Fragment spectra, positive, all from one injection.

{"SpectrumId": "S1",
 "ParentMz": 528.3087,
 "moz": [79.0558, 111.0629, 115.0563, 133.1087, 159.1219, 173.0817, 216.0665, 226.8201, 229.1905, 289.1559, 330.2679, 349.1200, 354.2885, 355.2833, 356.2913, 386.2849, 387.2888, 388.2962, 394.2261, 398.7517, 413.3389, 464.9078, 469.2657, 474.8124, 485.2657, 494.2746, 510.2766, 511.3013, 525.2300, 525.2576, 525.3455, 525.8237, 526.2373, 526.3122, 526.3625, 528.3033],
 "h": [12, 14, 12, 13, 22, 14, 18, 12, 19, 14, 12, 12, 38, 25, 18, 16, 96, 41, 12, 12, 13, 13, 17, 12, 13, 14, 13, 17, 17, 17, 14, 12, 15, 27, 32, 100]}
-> Losses from the precursor: C2H8NO4P to 387.2888. Fragments with one fitting formula: 79.0558 C6H7+. Retention time: 7.4 min.

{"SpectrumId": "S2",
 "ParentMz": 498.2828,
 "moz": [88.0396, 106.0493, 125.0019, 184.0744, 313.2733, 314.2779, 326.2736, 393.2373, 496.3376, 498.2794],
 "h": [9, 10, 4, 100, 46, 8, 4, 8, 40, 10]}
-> Tentatively the lipid LPS 16:0 (C22H44NO9P, [M+H]+). Retention time: 7.5 min.
Annotated peaks: 88.0396: C3H6NO2+; 106.0493: C3H8NO3+; 184.0744: C5H15NO4P+; 313.2733: C19H37O3+; 498.2794: C22H45NO9P+ precursor

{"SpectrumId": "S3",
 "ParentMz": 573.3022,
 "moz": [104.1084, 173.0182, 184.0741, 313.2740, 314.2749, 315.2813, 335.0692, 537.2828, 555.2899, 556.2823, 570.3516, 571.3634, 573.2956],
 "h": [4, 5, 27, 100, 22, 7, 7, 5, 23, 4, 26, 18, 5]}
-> Tentatively the lipid LPI 16:0 (C25H49O12P, [M+H]+). Retention time: 7.5 min.
Annotated peaks: 313.2740: C19H37O3+; 537.2828: C25H46O10P+ (loss of 2 H2O); 555.2899: C25H48O11P+ (loss of H2O)

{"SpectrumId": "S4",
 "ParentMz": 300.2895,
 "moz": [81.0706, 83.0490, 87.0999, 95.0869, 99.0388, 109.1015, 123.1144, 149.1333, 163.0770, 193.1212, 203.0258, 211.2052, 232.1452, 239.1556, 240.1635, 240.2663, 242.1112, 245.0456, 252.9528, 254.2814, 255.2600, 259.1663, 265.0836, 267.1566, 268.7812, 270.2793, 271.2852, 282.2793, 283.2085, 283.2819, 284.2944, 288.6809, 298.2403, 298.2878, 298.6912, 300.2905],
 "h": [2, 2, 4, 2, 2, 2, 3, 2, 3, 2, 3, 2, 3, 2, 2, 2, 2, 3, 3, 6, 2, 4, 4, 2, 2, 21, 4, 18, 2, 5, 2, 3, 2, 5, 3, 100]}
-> Composition C18H38NO2+; not identified further. Retention time: 7.5 min.

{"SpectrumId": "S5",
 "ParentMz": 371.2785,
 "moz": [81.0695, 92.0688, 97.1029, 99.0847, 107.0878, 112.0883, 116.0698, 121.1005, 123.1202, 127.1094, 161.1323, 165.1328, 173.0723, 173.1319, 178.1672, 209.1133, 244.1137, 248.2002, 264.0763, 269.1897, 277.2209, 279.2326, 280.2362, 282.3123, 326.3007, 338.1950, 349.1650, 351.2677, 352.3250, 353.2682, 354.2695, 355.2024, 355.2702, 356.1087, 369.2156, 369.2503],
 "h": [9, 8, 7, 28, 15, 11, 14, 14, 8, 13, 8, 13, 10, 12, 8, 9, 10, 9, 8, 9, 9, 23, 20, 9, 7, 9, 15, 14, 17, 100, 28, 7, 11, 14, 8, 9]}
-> Best ion formula, uncertain: C21H39O5+. This scan alone may not settle the call. Retention time: 7.5 min.

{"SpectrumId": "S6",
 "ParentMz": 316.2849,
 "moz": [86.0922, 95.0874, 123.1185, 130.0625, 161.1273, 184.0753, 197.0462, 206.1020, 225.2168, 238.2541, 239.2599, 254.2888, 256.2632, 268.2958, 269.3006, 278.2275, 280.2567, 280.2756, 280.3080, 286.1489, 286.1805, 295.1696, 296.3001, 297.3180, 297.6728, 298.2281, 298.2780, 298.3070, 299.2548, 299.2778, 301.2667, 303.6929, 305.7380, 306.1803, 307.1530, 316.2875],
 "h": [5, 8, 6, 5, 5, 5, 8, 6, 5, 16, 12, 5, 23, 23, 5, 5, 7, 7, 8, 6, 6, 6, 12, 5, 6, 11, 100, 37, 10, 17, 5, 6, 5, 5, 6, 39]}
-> Likely formula C18H37NO3 ([M+H]+, ion C18H38NO3+). Retention time: 7.5 min.

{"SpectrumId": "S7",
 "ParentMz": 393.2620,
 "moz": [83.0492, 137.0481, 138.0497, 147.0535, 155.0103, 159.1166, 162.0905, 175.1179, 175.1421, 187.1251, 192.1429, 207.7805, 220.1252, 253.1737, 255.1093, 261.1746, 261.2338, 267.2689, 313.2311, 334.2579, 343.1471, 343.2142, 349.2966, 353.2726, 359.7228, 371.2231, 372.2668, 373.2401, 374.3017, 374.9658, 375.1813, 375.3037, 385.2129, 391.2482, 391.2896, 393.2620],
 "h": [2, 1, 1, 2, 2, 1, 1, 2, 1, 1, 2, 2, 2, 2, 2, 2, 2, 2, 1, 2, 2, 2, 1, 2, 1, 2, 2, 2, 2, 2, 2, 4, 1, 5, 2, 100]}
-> Best ion formula, uncertain: C21H38NaO5+. This ion alone may not settle the call. Retention time: 7.5 min.

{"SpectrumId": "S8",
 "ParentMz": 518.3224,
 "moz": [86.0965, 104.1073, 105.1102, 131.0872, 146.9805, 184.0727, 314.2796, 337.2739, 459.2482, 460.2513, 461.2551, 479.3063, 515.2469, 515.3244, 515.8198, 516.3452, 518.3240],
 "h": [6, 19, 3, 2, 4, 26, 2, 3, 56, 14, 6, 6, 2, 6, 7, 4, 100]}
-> Probably LPC 16:0, C24H50NO7P, as [M+Na]+. Retention time: 7.5 min.
Annotated peaks: 86.0965: C5H12N+; 104.1073: C5H14NO+; 131.0872: C10H11+; 459.2482: C21H41NaO7P+ (loss of C3H9N); 518.3240: C24H50NNaO7P+ precursor

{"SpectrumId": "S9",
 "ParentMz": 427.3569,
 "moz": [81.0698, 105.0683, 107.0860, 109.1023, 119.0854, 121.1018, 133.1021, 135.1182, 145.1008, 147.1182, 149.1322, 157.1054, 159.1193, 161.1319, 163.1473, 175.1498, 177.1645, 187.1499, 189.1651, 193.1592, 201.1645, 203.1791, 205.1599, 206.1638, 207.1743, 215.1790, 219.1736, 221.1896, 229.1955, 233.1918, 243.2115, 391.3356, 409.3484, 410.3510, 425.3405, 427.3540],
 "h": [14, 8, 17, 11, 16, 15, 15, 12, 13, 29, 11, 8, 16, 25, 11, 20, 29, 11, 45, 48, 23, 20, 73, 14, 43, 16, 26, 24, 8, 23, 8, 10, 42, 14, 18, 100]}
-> Likely formula C29H46O2 ([M+H]+, ion C29H47O2+). Retention time: 7.6 min.
Annotated peaks: 81.0698: C6H9+; 107.0860: C8H11+; 109.1023: C8H13+; 119.0854: C9H11+; 121.1018: C9H13+; 133.1021: C10H13+; 135.1182: C10H15+; 145.1008: C11H13+; 147.1182: C11H15+; 149.1322: C11H17+; 161.1319: C12H17+; 163.1473: C12H19+; 175.1498: C13H19+; 177.1645: C13H21+; 187.1499: C14H19+; 189.1651: C14H21+; 193.1592: C13H21O+; 201.1645: C15H21+; 203.1791: C15H23+; 205.1599: C14H21O+; 207.1743: C14H23O+; 215.1790: C16H23+; 219.1736: C15H23O+; 221.1896: C15H25O+; 229.1955: C17H25+; 233.1918: C16H25O+; 243.2115: C18H27+; 391.3356: C29H43+ (loss of 2 H2O); 409.3484: C29H45O+ (loss of H2O); 427.3540: C29H47O2+ precursor

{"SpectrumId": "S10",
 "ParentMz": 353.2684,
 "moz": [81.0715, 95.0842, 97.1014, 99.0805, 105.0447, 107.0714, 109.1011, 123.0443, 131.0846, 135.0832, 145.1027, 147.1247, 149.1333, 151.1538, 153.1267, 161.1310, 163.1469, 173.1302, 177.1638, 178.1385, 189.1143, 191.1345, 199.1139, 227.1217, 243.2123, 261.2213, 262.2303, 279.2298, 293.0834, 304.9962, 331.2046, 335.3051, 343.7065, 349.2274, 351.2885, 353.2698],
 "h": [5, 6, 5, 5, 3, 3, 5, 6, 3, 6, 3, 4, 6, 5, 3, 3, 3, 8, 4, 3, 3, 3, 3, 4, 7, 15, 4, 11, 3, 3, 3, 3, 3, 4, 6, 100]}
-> Composition C21H37O4+; not identified further. Retention time: 7.6 min.

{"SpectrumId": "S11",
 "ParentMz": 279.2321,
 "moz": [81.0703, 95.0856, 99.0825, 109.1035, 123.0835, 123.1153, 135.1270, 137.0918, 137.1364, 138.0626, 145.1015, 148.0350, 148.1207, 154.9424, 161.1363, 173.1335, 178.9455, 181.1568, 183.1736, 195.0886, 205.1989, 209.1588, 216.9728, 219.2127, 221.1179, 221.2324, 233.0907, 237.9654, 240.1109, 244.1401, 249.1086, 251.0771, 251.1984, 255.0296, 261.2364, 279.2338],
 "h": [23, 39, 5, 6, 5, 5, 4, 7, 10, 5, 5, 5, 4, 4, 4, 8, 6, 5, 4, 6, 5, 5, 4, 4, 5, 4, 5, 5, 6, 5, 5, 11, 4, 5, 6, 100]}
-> Composition C18H31O2+; not identified further. Retention time: 7.6 min.

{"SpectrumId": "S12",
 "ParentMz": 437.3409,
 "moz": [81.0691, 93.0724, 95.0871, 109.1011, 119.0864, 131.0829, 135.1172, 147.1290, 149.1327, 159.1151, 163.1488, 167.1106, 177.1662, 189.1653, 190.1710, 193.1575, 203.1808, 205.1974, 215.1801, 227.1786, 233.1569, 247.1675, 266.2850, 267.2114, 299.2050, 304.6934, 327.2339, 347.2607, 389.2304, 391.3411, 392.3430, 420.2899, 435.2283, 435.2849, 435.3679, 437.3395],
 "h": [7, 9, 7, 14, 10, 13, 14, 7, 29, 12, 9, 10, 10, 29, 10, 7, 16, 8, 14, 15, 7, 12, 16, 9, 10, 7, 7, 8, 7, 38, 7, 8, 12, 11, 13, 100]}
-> Composition C30H45O2+; not identified further. Retention time: 7.6 min.

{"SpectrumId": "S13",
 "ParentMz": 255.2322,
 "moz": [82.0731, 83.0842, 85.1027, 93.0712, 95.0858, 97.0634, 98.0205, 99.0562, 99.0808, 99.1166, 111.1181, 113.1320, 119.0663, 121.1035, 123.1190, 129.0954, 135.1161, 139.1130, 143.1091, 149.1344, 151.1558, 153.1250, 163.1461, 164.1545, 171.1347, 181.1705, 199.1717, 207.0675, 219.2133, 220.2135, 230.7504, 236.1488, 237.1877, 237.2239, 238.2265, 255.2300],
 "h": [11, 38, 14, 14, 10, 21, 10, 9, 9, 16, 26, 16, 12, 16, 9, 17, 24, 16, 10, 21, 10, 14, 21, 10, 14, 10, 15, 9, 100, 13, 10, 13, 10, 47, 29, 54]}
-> Composition C16H31O2+; not identified further. This scan alone may not settle the call. Retention time: 7.6 min.

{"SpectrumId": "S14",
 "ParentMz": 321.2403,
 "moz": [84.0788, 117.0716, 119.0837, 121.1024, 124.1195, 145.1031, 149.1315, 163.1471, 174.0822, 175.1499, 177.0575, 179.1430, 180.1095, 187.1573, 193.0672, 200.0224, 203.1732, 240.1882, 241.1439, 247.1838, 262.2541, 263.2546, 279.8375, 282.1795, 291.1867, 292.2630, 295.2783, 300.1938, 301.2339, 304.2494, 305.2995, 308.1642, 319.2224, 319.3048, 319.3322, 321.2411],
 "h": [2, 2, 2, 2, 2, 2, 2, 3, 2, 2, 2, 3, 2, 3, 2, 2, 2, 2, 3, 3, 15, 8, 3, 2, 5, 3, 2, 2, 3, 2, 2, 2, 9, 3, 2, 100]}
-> Best ion formula, uncertain: C20H33O3+. This scan alone may not settle the call. Retention time: 7.7 min.

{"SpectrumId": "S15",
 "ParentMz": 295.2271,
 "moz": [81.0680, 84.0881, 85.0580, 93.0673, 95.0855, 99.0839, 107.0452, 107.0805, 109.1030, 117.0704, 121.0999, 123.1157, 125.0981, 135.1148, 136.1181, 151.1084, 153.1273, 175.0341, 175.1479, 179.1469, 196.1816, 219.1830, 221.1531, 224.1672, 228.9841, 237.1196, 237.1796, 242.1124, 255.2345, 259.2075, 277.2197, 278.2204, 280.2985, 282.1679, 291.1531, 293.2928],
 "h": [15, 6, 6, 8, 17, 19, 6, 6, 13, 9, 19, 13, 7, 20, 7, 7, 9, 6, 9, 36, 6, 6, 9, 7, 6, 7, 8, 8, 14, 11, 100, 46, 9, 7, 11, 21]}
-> Composition C18H31O3+; not identified further. This scan alone may not settle the call. Retention time: 7.8 min.

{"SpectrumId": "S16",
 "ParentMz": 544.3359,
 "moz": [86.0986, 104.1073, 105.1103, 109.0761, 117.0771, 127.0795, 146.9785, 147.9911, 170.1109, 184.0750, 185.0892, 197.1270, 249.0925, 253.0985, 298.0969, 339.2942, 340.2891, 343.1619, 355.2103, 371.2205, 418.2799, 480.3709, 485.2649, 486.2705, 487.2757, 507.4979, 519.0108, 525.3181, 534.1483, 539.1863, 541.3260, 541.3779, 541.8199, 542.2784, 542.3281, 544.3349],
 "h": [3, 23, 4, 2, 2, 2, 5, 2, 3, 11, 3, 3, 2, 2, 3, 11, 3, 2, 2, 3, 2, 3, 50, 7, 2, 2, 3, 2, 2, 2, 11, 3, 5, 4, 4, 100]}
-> Probably LPC 18:1, C26H52NO7P, as [M+Na]+. Retention time: 7.8 min.
Annotated peaks: 104.1073: C5H14NO+; 371.2205: C16H36O7P+; 485.2649: C23H43NaO7P+ (loss of C3H9N); 544.3349: C26H52NNaO7P+ precursor

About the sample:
Source: Mus musculus
Acquired on: maXis
Preparation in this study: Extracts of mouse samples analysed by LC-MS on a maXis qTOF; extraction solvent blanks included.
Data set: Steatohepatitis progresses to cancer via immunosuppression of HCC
